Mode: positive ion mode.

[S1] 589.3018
dominant (over 30%) | 45.0332 [C2H5O+] / 183.1502 / 284.1436 [C21H18N+] / 407.2667 [C26H35N2O2+] / 465.2224 [C28H33O6+] / 589.3020 [C33H41N4O6+ precursor]
intermediate (10 to 30%) | 89.0567 / 99.0458 / 210.1196 / 256.8673 / 263.1588 [C11H23N2O5+] / 287.1031 / 348.2015 [C19H28N2O4+•] / 349.2066 [C14H29N4O6+] / 391.0354 / 464.2072 / 466.2173 [C27H32NO6+] / 467.2326 [C30H31N2O3+] / 478.9794 / 543.9641 / 561.2941 / 572.2930 [C33H40N4O5+•]
minor (up to 10%) | 115.9602 / 156.9809 / 175.1084 / 270.0727 / 413.1035 / 413.2603 / 414.2245 [C24H32NO5+] / 421.2309 [C22H33N2O6+] / 446.4861 / 464.5432 / 467.2545 / 539.4216 / 552.5117 / 553.7139
Result: Best ion formula, uncertain: C33H41N4O6+. The call may need more than this one scan. RT 8.6 min.

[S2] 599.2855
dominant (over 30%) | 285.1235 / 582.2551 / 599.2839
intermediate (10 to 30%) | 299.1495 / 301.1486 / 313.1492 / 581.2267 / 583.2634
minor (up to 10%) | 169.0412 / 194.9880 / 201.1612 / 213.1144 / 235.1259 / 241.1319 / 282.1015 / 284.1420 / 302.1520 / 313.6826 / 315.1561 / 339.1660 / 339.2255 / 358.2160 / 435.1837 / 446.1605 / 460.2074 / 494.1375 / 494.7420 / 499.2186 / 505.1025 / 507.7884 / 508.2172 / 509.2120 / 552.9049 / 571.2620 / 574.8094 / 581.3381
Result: Neutral losses: NH3 to 582.2551. Formula candidates: C32H40N4NaO6+ (75% of fragment height). RT 8.6 min.

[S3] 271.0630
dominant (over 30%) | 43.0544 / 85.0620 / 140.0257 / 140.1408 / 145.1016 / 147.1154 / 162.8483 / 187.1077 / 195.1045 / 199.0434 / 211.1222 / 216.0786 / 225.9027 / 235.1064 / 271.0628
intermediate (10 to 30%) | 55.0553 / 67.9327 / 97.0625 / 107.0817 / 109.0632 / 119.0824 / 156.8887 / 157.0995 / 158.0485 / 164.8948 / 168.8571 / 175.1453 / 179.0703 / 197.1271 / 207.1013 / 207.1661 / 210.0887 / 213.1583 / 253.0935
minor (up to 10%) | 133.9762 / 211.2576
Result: Small ions: 147.1154 C11H15+, 43.0544 C3H7+. RT 8.7 min.

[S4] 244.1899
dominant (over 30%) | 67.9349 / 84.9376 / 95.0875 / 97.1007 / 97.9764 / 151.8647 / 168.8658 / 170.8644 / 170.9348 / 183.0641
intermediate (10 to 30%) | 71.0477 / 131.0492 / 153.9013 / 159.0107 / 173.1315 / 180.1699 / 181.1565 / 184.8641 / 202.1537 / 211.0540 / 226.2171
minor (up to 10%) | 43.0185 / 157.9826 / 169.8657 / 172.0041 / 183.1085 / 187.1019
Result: Best ion formula, uncertain: C13H26NO3+. Much of the strong signal is not assigned to this ion. RT 8.7 min.

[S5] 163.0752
dominant (over 30%) | 43.0549 [C3H7+] / 61.9269 / 79.0524 / 91.0539 [C7H7+ (loss of C3H4O2)] / 105.0680 / 107.0857 [C8H11+ (loss of C2O2)] / 121.0650 [C8H9O+ (loss of C2H2O)]
intermediate (10 to 30%) | 71.0481 [C4H7O+ (loss of C6H4O)] / 89.0395 / 93.0704 [C7H9+ (loss of C3H2O2)] / 95.0856 / 102.9562 / 109.1022 / 117.0696 [C9H9+ (loss of CH2O2)] / 133.0261 / 135.0540 / 148.0494
minor (up to 10%) | 81.0690 / 107.0502 / 130.9062
Result: Best ion formula, uncertain: C10H11O2+. Possibly formed in the source. RT 8.7 min.

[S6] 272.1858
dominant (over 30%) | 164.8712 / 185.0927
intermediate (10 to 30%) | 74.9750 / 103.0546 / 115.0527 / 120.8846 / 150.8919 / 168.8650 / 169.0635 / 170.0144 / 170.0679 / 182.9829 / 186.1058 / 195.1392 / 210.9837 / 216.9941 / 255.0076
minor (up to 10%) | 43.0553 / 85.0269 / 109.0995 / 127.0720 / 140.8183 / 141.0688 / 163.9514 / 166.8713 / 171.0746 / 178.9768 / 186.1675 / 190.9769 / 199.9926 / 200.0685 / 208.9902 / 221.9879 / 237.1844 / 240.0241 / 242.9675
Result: Not annotated. RT 8.8 min.

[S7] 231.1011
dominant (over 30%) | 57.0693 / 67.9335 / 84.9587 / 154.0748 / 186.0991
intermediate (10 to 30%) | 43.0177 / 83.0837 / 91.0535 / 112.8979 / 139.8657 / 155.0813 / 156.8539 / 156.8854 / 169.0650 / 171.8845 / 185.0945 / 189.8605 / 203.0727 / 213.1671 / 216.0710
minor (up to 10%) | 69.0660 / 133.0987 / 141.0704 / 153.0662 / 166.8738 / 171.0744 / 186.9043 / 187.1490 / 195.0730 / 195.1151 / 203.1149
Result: Neutral losses: CH2O2 to 185.0945. Small ions: 91.0535 C7H7+, 57.0693 C4H9+, 43.0177 C2H3O+. RT 8.8 min.

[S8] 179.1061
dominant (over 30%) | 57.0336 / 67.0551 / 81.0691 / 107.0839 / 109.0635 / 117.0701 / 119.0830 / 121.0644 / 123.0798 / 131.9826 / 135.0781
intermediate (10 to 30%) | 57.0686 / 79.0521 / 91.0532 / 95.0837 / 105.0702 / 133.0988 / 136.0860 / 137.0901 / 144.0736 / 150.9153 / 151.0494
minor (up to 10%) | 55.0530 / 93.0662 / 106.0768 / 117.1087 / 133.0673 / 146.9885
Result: Neutral losses: CH2O2 to 133.0988. Formula candidates: C11H15O2+ (47% of fragment height). Assuming C11H15O2+: fragment formulas: 123.0798 C8H11O+, 121.0644 C8H9O+, 117.0701 C9H9+, 109.0635 C7H9O+, 107.0839 C8H11+, 105.0702 C8H9+, 91.0532 C7H7+, 81.0691 C6H9+, 57.0686 C4H9+, 57.0336 C3H5O+, 55.0530 C4H7+. RT 8.8 min.

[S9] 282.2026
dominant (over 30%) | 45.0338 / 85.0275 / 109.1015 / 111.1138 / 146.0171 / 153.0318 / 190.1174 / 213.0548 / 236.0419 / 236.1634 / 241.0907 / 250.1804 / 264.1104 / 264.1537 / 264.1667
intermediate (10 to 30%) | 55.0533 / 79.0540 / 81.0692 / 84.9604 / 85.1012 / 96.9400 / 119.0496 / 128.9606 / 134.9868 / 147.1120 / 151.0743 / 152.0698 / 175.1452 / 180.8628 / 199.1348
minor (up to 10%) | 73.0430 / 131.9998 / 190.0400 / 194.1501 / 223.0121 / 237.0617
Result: Small ions: 85.1012 C6H13+, 81.0692 C6H9+, 79.0540 C6H7+, 55.0533 C4H7+, 45.0338 C2H5O+. RT 8.8 min.

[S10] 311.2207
dominant (over 30%) | 55.0544 [C4H7+] / 67.0551 / 83.0834 / 85.1005 [C6H13+] / 93.0681 [C7H9+] / 111.0435 [C6H7O2+] / 113.0590 [C6H9O2+] / 139.1118 [C9H15O+] / 220.1314
intermediate (10 to 30%) | 43.0183 [C2H3O+] / 73.0640 [C4H9O+] / 79.0543 [C6H7+] / 81.0694 [C6H9+] / 82.0753 / 125.0932 / 130.1600 / 137.0949 [C9H13O+] / 140.9560 / 141.0537 [C7H9O3+] / 147.1121 / 149.0960 [C10H13O+] / 157.1015 [C12H13+] / 162.8752 / 173.0936 / 181.0839 [C10H13O3+] / 193.1573 [C13H21O+] / 209.1880 [C14H25O+] / 215.1399 / 221.0229 / 247.2024 [C17H27O+ (loss of CH2O2 + H2O)] / 249.1057 / 267.1360 / 271.0783 / 278.8090 / 279.1474 / 292.8728
Result: Best ion formula, uncertain: C18H31O4+. RT 8.9 min.

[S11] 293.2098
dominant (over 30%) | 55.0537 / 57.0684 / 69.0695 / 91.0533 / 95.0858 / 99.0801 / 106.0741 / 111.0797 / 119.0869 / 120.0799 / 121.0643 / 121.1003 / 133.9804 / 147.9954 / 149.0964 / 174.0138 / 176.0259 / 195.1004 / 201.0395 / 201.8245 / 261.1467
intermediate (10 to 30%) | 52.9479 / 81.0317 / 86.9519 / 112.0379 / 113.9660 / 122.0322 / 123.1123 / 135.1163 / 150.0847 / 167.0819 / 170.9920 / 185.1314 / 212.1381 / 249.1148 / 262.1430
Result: Small ions: 149.0964 C10H13O+, 135.1163 C10H15+, 121.1003 C9H13+, 95.0858 C7H11+, 91.0533 C7H7+, 69.0695 C5H9+, 57.0684 C4H9+, 55.0537 C4H7+. Possible markers: 91.0533 (benzyl or tropylium). RT 8.9 min.

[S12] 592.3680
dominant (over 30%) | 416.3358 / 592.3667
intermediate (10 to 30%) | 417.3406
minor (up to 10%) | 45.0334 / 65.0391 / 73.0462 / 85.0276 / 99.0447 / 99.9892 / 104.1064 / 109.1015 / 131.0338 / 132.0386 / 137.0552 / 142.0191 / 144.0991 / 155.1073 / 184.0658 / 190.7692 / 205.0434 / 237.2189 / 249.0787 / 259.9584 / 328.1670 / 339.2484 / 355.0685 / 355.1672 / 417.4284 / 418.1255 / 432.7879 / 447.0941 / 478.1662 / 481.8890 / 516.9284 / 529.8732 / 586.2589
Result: Neutral losses: C6H8O6 to 416.3358. Small ions: 109.1015 C8H13+, 104.1064 C5H14NO+, 99.0447 C5H7O2+, 85.0276 C4H5O2+. RT 8.9 min.

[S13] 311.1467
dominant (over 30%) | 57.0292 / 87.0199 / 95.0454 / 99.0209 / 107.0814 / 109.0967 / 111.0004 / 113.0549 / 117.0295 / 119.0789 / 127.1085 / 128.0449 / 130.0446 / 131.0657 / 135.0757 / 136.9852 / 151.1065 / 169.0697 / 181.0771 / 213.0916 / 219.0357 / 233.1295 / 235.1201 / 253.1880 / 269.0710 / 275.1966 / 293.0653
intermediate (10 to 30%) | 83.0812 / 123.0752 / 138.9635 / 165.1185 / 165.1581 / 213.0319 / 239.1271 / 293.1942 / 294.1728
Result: Best ion formula, uncertain: C14H24NaO6+. The call may need more than this one scan. Much of the strong signal is not assigned to this ion. RT 8.9 min.

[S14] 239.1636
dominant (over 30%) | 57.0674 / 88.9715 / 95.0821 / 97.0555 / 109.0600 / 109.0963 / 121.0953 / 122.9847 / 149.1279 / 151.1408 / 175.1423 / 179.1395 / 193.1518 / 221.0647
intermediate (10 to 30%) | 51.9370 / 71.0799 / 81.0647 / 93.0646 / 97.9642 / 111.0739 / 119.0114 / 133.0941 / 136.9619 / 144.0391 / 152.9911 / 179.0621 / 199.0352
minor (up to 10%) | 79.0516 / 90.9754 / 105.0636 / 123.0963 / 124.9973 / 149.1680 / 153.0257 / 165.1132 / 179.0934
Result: Best ion formula, uncertain: C14H23O3+. A better scan would help confirm this. Much of the strong signal is not assigned to this ion. RT 8.9 min.

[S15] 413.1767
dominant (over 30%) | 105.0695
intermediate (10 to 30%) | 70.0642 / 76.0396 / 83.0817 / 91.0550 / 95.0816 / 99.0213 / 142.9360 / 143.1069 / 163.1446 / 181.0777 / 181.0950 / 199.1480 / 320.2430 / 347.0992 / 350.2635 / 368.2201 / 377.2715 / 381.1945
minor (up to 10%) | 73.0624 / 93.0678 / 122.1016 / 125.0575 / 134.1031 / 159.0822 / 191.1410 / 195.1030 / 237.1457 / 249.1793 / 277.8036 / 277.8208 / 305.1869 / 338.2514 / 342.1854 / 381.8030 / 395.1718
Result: Small ions: 143.1069 C8H15O2+, 105.0695 C8H9+, 76.0396 C2H6NO2+, 70.0642 C4H8N+. Possible markers: 70.0642 (proline immonium). RT 9.0 min.

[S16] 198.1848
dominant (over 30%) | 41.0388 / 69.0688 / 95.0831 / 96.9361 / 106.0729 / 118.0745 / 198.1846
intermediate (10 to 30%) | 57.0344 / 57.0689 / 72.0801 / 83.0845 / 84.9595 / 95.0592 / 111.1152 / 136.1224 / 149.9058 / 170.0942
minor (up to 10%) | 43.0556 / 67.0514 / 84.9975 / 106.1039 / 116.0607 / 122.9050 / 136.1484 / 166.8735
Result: C12H24NO+; most likely C12H23NO as [M+H]+. No structure assigned. Much of the strong signal is not assigned to this ion. RT 9.0 min.

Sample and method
Organism: Homo sapiens
Mass spectrometer: 6545 Q-TOF LC/MS
Study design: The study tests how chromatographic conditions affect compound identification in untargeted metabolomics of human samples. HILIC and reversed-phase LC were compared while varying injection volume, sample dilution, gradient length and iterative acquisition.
Sample: method: reversed-phase LC; dose: 5 uL injection
Project: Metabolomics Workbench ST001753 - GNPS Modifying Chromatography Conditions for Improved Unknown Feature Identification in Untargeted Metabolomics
